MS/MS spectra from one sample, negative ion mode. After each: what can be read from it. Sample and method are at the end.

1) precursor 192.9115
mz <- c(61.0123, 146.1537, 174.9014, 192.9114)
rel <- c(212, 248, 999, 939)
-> Reads as inorganic or metal-containing ion. This scan alone may not settle the call. Estimated probability 0.78. Retention time: 17.1 min. CE 77.

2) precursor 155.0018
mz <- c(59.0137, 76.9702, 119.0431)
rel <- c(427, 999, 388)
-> Best ion formula, uncertain: C3H7O5S-. Estimated probability 0.53. Retention time: 17.1 min. CE 77.
Ranked candidates: methyl hydroxymethanesulfinate, COS(=O)CO as [M+HCOO]-, p=13% | hydroxymethylsulfinylmethanol, O=S(CO)CO as [M+HCOO]-, p=5% | 1,2,3-trihydroxypropane-1-sulfinic acid, O=S(O)C(O)C(O)CO as [M-H]-, p=3% | not listed, p=79%
Peak formulas, by exact mass: m/z 59.0137 C2H3O2- | m/z 76.9702 CHO2S-

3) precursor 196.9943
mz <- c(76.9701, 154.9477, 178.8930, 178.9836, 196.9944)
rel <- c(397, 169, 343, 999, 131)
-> Reads as inorganic or metal-containing ion. Estimated probability 0.80. Retention time: 17.1 min. CE 77.

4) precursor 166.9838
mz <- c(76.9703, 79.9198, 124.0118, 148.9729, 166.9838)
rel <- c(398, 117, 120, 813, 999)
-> Reads as inorganic or metal-containing ion. Estimated probability 0.65. Retention time: 17.1 min. CE 77.

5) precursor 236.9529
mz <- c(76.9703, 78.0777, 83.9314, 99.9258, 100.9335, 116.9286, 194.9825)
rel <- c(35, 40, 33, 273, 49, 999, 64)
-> Reads as inorganic or metal-containing ion. This scan alone may not settle the call. Estimated probability 0.78. Retention time: 17.0 min. CE 77.

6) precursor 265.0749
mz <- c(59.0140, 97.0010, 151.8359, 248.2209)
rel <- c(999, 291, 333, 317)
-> Best ion formula, uncertain: C10H17O6S-. This scan alone may not settle the call. Estimated probability 0.87. Retention time: 17.1 min. CE 77.
Peak formulas, by exact mass: m/z 59.0140 C2H3O2-

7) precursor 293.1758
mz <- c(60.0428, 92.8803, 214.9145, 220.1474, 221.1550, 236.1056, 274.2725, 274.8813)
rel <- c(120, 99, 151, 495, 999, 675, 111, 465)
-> Candidate ion formulas, none certain: C17H25O4- 0.82. Retention time: 17.0 min. CE 77.

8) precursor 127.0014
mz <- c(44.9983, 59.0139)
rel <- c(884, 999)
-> Likely salt cluster ion: C3H4O4Na-. Estimated probability 0.97. Retention time: 17.0 min. CE 77.

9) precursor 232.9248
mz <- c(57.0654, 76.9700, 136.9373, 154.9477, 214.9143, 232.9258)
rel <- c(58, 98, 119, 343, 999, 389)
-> Reads as inorganic or metal-containing ion. Estimated probability 0.80. Retention time: 17.0 min. CE 77.

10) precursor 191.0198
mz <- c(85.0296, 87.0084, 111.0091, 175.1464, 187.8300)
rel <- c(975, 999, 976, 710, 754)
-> Tentatively Citric acid, O=C(O)CC(O)(CC(=O)O)C(=O)O or a related isomer (C6H8O7, [M-H]-). Estimated probability 0.62. Retention time: 17.1 min. CE 77.
Ranked candidates for C6H8O7 [M-H]-: Citric acid, O=C(O)CC(O)(CC(=O)O)C(=O)O, p=48% | 2-(dioxiran-3-ylmethyl)-2-hydroxybutanedioic acid, O=C(O)CC(O)(CC1OO1)C(=O)O, p=10% | Glucaro-1,4-lactone, O=C1OC(C(O)C(=O)O)C(O)C1O, p=4% | not listed, p=38%
Peak formulas, by exact mass: m/z 85.0296 C4H5O2- | m/z 87.0084 C3H3O3- | m/z 111.0091 C5H3O3-

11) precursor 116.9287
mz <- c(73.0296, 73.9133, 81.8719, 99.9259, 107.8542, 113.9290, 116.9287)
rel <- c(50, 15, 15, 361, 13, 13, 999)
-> Reads as inorganic or metal-containing ion. Estimated probability 0.65. Retention time: 17.0 min. CE 77.

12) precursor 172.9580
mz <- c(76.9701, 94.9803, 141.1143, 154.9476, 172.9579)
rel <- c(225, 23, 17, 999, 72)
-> Reads as inorganic or metal-containing ion. Estimated probability 0.80. Retention time: 17.1 min. CE 77.

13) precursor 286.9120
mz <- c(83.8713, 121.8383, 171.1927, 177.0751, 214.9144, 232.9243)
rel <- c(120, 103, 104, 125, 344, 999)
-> Reads as inorganic or metal-containing ion. Estimated probability 0.65. Retention time: 17.0 min. CE 77.

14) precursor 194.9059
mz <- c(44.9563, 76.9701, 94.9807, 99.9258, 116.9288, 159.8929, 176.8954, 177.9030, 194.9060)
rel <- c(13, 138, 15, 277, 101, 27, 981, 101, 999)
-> Reads as inorganic or metal-containing ion. Estimated probability 0.80. Retention time: 17.1 min. CE 77.

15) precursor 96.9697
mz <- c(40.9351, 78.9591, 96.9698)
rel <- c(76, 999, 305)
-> Best ion formula, uncertain: CH2ClO3-. This scan alone may not settle the call. Estimated probability 0.84. Retention time: 17.1 min. CE 77.
Ranked candidates for CH3ClO3 [M-H]-: chloromethanetriol, OC(O)(O)Cl, p=27% | not listed, p=73%
Peak formulas, by exact mass: m/z 78.9591 CClO2- | m/z 96.9698 CH2ClO3- precursor

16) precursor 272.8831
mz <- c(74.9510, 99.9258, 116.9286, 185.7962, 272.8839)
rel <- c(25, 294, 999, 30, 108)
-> Reads as inorganic or metal-containing ion. This scan alone may not settle the call. Estimated probability 0.78. Retention time: 17.1 min. CE 77.

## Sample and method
MS platform: Thermo Orbitrap Exploris 240
Run type: pooled QC
Sample metadata: material: Bacterial cells
Data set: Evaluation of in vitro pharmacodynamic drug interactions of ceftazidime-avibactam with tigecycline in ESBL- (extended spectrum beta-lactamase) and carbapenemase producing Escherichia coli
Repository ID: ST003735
